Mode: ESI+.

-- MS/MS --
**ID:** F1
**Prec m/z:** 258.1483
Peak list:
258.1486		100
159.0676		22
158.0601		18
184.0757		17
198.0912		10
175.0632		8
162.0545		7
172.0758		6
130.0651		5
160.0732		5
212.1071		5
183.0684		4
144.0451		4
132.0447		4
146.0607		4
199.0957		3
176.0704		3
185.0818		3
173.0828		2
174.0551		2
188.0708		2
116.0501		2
Neutral losses: C2H6O to 212.1071. Formula candidates: C16H20NO2+ 0.69. If right, neutral C16H19NO2, [M+H]+. Assuming C16H20NO2+: peaks explained: 212.1071 C14H14NO+, 198.0912 C13H12NO+, 188.0708 C11H10NO2+, 184.0757 C12H10NO+, 176.0704 C10H10NO2+, 174.0551 C10H8NO2+, 172.0758 C11H10NO+, 162.0545 C9H8NO2+, 158.0601 C10H8NO+, 146.0607 C9H8NO+, 144.0451 C9H6NO+, 132.0447 C8H6NO+, 130.0651 C9H8N+, 116.0501 C8H6N+. RT = 8.5 min

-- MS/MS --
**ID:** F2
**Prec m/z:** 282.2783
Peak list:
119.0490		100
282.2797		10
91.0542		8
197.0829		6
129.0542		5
Best ion formula, uncertain: C18H36NO+. RT = 8.6 min

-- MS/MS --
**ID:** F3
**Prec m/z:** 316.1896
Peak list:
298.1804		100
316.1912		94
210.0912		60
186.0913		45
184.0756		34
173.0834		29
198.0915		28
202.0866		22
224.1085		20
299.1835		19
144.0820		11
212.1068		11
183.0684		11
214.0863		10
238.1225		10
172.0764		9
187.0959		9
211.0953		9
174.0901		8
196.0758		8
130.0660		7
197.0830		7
Neutral losses: H2O to 298.1804. Formula candidates: C19H26NO3+ 0.95. If right, neutral C19H25NO3, [M+H]+. Assuming C19H26NO3+: main product ions: 298.1804 C19H24NO2+, 238.1225 C16H16NO+, 214.0863 C13H12NO2+, 212.1068 C14H14NO+, 202.0866 C12H12NO2+, 198.0915 C13H12NO+, 186.0913 C12H12NO+, 184.0756 C12H10NO+, 172.0764 C11H10NO+. RT = 8.9 min

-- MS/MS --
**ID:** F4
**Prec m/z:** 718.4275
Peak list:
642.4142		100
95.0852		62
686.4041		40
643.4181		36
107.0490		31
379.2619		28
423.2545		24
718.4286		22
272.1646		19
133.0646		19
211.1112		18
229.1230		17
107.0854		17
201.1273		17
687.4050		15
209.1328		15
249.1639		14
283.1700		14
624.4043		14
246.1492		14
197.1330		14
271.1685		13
Neutral losses: CH4O to 686.4041. Fragments with one fitting formula: 107.0854 C8H11+, 107.0490 C7H7O+, 95.0852 C7H11+. RT = 9.6 min

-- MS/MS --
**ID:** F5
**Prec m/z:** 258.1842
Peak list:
258.1854		100 C17H24NO+ precursor
173.0837		40 C11H11NO+•
256.1699		7
186.0918		7 C12H12NO+ (*CCc1[nH]c2ccccc2c(=O)c1C)
174.0878		6
144.0809		6 C10H10N+
187.0980		3
145.0871		2
Likely HMHQ, CCCCCCCc1[nH]c2ccccc2c(=O)c1C (C17H23NO, [M+H]+). RT = 9.7 min.
Possible structures for C17H23NO [M+H]+ (probability): HMHQ, CCCCCCCc1[nH]c2ccccc2c(=O)c1C: 83%; none of these: 17%

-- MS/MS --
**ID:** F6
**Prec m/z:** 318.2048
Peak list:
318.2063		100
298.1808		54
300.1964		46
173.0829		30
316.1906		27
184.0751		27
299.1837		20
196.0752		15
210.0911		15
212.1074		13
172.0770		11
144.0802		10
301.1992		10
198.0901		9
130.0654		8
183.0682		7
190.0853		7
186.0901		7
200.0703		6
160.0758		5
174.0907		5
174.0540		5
Formula candidates: C19H28NO3+ 0.94. If right, neutral C19H27NO3, [M+H]+. Assuming C19H28NO3+: main product ions: 300.1964 C19H26NO2+, 190.0853 C11H12NO2+, 174.0907 C11H12NO+, 174.0540 C10H8NO2+, 160.0758 C10H10NO+, 144.0802 C10H10N+, 130.0654 C9H8N+. RT = 9.8 min

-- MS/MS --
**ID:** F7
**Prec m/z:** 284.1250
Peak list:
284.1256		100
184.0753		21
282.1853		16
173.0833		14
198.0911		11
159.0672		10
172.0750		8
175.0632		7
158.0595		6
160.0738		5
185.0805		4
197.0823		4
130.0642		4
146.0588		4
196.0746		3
Probably not a sample metabolite as such: calcium adduct ion, CaC8H24N2O6+. RT = 10.7 min

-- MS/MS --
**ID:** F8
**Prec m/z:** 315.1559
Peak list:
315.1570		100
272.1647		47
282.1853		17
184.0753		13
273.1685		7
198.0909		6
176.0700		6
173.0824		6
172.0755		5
The ion is C17H24NaO4+. This ion alone may not settle the call. RT = 10.8 min

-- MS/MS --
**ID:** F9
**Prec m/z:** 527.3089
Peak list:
120.0442		100 C7H6NO+
264.1593		27 C15H22NO3+
138.0548		18 C7H8NO2+
121.0477		8
262.1446		5
125.0956		4 C8H13O+
Best ion formula, uncertain: C30H43N2O6+. RT = 10.9 min.
Possible structures for C15H21NO3 [2M+H]+ (probability): N-octanoylanthranilic acid, CCCCCCCC(=O)Nc1ccccc1C(=O)O: 26%; octanoyl 2-aminobenzoate, CCCCCCCC(=O)OC(=O)c1ccccc1N: 5%; none of these: 69%

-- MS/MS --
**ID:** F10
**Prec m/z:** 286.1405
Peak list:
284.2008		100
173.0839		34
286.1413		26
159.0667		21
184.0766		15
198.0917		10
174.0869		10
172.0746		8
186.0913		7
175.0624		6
The ion is C15H21NNaO3+. This ion alone may not settle the call. RT = 10.9 min

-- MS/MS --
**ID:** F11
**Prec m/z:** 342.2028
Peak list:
342.2045		100 C19H29NNaO3+ precursor
125.0595		14 C7H9O2+
223.1688		11 C14H23O2+
97.0657		5
188.0688		4 C9H11NNaO2+
Tentatively Phe-C10:0, CCCCCCCCCC(=O)NC(Cc1ccccc1)C(=O)O (C19H29NO3, [M+Na]+). RT = 11.4 min.
Possible structures for C19H29NO3 [M+Na]+ (probability): Phe-C10:0, CCCCCCCCCC(=O)NC(Cc1ccccc1)C(=O)O: 62%; none of these: 38%

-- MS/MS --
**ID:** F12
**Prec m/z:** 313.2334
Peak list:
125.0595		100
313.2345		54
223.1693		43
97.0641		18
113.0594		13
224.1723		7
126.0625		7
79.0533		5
Fragments with one fitting formula: 113.0594 C6H9O2+. Formula candidates: C16H34NaO4+ 0.10. RT = 11.6 min

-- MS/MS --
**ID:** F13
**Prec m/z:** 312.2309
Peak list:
312.2318		100 C21H30NO+ precursor
173.0833		37 C11H11NO+•
174.0879		7
186.0910		6 C12H12NO+
184.0755		5 C12H10NO+
198.0912		4 C13H12NO+
144.0805		4 C10H10N+
200.1063		2 C13H14NO+
187.0979		2
172.0752		2 C11H10NO+
199.0982		2
212.1068		2 C14H14NO+
[M+H]+ of C21H29NO; a weak lead is CCCCCCCCC=CCc1[nH]c2ccccc2c(=O)c1C or something close to it. RT = 12.6 min.
Possible structures for C21H29NO [M+H]+ (probability): CCCCCCCCC=CCc1[nH]c2ccccc2c(=O)c1C: 56%; CCCCCCCC=CCCc1cc(=O)c2ccccc2n1C (in silico): 4%; none of these: 40%

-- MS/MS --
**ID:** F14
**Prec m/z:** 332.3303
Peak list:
332.3306		100 C23H42N+ precursor
91.0538		77 C7H7+
149.0707		31
240.2691		21 C16H34N+ (C7H8 lost)
121.0753		12
164.0939		11
122.0835		9
92.0572		4
[M]+ of C23H42N; a weak lead is Benzyl-dimethyl-tetradecylammonium, CCCCCCCCCCCCCC[N+](C)(C)Cc1ccccc1 or something close to it. A better scan would help confirm this. RT = 12.8 min.
Possible structures (probability): Benzyl-dimethyl-tetradecylammonium, CCCCCCCCCCCCCC[N+](C)(C)Cc1ccccc1 as [M]+: 52%; Piptamine(antibiotic), CCCCCCCCCCCCCCCN(C)Cc1ccccc1 as [M+H]+: 5%; N-benzylhexadecan-1-amine, CCCCCCCCCCCCCCCCNCc1ccccc1 as [M+H]+: 3%; none of these: 40%

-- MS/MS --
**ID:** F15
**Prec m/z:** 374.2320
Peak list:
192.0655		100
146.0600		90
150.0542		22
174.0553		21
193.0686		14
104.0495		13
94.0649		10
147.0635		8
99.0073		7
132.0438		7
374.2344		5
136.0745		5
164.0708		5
Fragments with one fitting formula: 132.0438 C8H6NO+, 104.0495 C7H6N+, 99.0073 C4H3O3+, 94.0649 C6H8N+. Formula candidates: C22H32NO4+ 0.40. RT = 13.1 min

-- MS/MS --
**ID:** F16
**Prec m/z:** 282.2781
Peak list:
282.2789		100 C18H36NO+ precursor
265.2520		19 C18H33O+ (NH3 lost)
173.0828		18
247.2411		16 C18H31+ (H2O + NH3 lost)
97.1014		12 C7H13+
83.0851		12 C6H11+
95.0850		12 C7H11+
198.0912		8
114.0913		8 C6H12NO+
111.1160		7 C8H15+
100.0750		6 C5H10NO+
149.1321		6 C11H17+
111.0803		6 C7H11O+
86.0594		5 C4H8NO+
Ion C18H36NO+, likely [M+H]+ of C18H35NO; structure open. RT = 14.8 min

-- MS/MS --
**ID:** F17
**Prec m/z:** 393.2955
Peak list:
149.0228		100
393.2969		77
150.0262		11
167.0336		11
Best ion formula, uncertain: C22H42NaO4+. May be an in-source fragment. RT = 17.8 min

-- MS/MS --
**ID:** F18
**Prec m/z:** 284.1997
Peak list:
284.2009		100 C19H26NO+ precursor
173.0828		75 C11H11NO+•
184.0748		11 C12H10NO+
198.0894		9
186.0913		9 C12H12NO+ (C7H14 lost)
174.0857		9
144.0793		5
Tentatively 3-methyl-2-[(E)-non-2-enyl]-1H-quinolin-4-one, CCCCCCC=CCc1[nH]c2ccccc2c(=O)c1C (C19H25NO, [M+H]+). RT = 19.3 min.
Possible structures for C19H25NO [M+H]+ (probability): 3-methyl-2-[(E)-non-2-enyl]-1H-quinolin-4-one, CCCCCCC=CCc1[nH]c2ccccc2c(=O)c1C: 61%; 2-methyl-3-[(Z)-non-2-enyl]-1H-quinolin-4-one, CCCCCCC=CCc1c(C)[nH]c2ccccc2c1=O: 6%; none of these: 33%

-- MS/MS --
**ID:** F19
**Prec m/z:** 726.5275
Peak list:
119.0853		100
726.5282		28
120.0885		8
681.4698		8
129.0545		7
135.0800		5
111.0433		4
Formula candidates: C44H72NO7+ 0.83. If right, neutral C44H71NO7, [M+H]+. Assuming C44H72NO7+: fragments: 681.4698 C42H65O7+, 135.0800 C9H11O+, 129.0545 C6H9O3+, 119.0853 C9H11+, 111.0433 C6H7O2+. RT = 20.2 min

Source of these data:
Source: Burkholderia thailandensis
Mass spectrometer: impact II
Extract: ethyl acetate (100%)
Material: bacterial culture extract
